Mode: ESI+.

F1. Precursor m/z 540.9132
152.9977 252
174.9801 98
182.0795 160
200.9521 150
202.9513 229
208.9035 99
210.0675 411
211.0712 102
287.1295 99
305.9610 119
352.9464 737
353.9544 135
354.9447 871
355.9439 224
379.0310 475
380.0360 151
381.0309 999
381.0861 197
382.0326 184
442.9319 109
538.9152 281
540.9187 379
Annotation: Best ion formula, uncertain: C21H17Br2O5S+. What was isolated is the M+2 isotope of that ion. tR 311 s.

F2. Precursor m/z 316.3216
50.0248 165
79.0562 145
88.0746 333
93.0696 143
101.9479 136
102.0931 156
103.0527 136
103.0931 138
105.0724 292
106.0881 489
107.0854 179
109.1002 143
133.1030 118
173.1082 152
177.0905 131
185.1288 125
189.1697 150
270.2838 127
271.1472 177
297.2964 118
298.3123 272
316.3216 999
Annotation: Best ion formula, uncertain: C19H42NO2+. Some main peaks are unassigned, so the spectrum may be mixed. tR 356 s.

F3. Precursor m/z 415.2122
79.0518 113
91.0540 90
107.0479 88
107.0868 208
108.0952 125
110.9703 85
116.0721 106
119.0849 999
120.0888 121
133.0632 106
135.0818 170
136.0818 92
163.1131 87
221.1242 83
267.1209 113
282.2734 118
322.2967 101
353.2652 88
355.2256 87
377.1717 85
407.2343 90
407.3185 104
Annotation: Likely formula C24H30O6 ([M+H]+, ion C24H31O6+). tR 356 s.

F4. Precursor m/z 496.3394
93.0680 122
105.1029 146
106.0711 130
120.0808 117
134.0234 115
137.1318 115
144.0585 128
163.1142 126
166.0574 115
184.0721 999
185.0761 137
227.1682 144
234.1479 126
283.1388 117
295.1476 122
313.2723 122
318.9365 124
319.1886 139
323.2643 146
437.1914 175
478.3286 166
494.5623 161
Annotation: Precursor loses H2O to 478.3286. The ion is C24H51NO7P+. tR 363 s.

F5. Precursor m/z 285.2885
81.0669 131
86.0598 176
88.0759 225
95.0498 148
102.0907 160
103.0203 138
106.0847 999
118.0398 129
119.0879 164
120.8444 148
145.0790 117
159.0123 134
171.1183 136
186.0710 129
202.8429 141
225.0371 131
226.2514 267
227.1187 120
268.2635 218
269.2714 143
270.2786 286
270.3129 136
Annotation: By mass alone: 88.0759 C4H10NO+, 86.0598 C4H8NO+. No formula scored well. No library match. tR 339 s.

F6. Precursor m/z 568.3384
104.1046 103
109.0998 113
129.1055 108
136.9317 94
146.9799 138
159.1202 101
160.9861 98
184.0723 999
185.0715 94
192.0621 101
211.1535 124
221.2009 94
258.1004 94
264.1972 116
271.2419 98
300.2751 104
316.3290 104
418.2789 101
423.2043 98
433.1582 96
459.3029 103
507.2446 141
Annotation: Assigned ions: 459.3029 C28H44O3P+, 271.2419 C20H31+, 264.1972 C16H26NO2+. A weak lead: LPC 22:6, C30H50NO7P, [M+H]+. tR 385 s.

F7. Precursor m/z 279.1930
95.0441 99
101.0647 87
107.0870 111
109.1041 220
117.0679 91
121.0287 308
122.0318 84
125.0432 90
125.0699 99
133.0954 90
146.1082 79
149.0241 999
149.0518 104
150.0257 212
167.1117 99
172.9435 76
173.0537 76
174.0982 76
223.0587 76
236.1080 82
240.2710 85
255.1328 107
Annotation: No formula scored well. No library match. tR 400 s.

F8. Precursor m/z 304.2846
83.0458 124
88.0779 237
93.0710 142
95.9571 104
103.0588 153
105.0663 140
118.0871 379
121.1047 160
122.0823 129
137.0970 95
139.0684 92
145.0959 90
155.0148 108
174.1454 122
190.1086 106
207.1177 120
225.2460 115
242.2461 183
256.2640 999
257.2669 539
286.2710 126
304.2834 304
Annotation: Likely formula C17H37NO3 ([M+H]+, ion C17H38NO3+). tR 349 s.

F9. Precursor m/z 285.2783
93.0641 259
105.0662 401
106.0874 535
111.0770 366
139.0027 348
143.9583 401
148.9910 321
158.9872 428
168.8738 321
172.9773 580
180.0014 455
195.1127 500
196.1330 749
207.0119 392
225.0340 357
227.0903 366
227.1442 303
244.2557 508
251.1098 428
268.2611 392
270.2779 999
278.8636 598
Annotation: Best ion formula, uncertain: C18H37O2+. Some main peaks are unassigned, so the spectrum may be mixed. tR 293 s.

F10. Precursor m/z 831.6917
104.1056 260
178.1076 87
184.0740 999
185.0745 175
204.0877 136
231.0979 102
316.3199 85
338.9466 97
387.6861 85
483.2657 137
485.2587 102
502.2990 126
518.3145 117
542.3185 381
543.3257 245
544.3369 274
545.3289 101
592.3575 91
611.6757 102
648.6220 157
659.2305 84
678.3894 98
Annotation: Best ion formula, uncertain: C47H96N2O7P+. This scan alone may not settle the call. tR 395 s.

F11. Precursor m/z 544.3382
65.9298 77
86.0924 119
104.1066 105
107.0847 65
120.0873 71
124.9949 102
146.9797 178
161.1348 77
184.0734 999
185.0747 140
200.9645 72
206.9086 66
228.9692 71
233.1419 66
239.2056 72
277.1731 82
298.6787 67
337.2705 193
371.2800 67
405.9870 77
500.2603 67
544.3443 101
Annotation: A weak lead: LPC 20:4 or its isomer PC O-20:4, C28H50NO7P, [M+H]+. (p = 0.58). tR 381 s.

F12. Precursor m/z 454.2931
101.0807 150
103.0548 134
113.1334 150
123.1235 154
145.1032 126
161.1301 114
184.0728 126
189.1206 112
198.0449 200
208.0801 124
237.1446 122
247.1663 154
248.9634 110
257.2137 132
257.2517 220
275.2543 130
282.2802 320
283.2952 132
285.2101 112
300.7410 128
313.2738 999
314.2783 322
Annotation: Precursor loses C2H8NO4P to 313.2738. Best ion formula, uncertain: C21H45NO7P+. tR 398 s.

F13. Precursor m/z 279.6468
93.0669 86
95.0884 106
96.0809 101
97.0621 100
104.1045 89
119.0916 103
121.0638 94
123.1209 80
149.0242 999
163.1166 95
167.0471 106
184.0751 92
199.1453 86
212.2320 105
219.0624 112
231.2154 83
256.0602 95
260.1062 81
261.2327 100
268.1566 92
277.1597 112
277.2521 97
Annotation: No formula scored well. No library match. tR 390 s.

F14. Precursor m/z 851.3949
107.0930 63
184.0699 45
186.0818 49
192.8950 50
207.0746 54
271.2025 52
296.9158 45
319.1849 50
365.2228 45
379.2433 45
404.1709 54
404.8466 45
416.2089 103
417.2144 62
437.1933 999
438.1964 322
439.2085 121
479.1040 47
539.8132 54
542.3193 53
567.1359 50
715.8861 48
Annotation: Best ion formula, uncertain: C48H60NaO12+. This scan alone may not settle the call. (p = 0.75). tR 368 s.

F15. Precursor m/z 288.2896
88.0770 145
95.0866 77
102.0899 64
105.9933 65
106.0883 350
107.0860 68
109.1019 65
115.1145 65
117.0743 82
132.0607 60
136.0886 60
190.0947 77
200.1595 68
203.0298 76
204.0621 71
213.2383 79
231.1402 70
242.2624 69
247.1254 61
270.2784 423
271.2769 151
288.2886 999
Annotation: Precursor loses H2O to 270.2784. The ion is C17H38NO2+. tR 319 s.

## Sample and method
Species named by the depositors: Pseudomonas aeruginosa group
MS platform: maXis
Health: cystic fibrosis
Setting: pH 6
Material: sputum culture in artificial CF medium
Project: WinCF pH Experiments
Tags: cystic fibrosis
